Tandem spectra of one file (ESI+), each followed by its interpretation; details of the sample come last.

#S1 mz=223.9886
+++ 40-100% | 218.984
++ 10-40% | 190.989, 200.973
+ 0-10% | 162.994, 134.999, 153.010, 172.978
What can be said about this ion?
Likely metal adduct ion. tR 0.2 min.

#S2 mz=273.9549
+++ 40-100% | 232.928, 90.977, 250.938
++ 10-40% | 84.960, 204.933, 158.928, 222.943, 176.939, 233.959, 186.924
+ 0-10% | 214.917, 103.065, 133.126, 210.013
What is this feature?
Likely inorganic or metal-containing ion. tR 0.2 min.

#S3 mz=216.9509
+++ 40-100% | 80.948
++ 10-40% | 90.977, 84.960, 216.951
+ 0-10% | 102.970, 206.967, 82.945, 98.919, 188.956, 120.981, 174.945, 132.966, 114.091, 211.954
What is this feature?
Likely inorganic or metal-containing ion. tR 0.3 min.

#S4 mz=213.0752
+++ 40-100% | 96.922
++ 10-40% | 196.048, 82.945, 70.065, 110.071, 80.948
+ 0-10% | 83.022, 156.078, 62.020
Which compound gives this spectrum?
Ion formula C6H14KN4O2+; adduct and structure open. A better scan would help confirm this. tR 0.3 min.

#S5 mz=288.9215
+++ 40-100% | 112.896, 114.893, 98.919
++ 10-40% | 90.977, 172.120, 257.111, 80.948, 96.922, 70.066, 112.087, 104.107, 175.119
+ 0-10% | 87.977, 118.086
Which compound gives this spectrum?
Likely inorganic or metal-containing ion. tR 0.3 min.

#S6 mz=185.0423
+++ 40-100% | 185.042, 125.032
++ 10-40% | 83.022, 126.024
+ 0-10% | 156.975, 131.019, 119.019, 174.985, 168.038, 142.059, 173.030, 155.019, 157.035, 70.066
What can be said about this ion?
Ion formula probably C6H10NaO5+. Another ion of the same compound would help confirm this. tR 0.3 min.

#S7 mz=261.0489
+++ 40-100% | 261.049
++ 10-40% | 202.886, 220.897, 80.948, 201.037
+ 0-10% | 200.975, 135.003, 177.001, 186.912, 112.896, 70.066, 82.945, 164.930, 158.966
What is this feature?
By mass alone: 70.066 C4H8N+. Possible markers: 70.066 (proline immonium). tR 0.3 min.

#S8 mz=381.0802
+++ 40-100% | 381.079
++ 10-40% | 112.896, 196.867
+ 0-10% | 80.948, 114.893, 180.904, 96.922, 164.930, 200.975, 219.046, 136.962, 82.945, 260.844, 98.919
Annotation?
Likely inorganic or metal-containing ion. tR 0.3 min.

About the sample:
Source: Homo sapiens
Instrument: Q Exactive
Extract: ethanol-water (1:1)
Time: day 25
Clinical group: Staphylococcus aureus device infection
Material: skin swab
Treatment: bacteriophage therapy with antibiotics
Method: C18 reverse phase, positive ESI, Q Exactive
Dataset: Bacteriophage
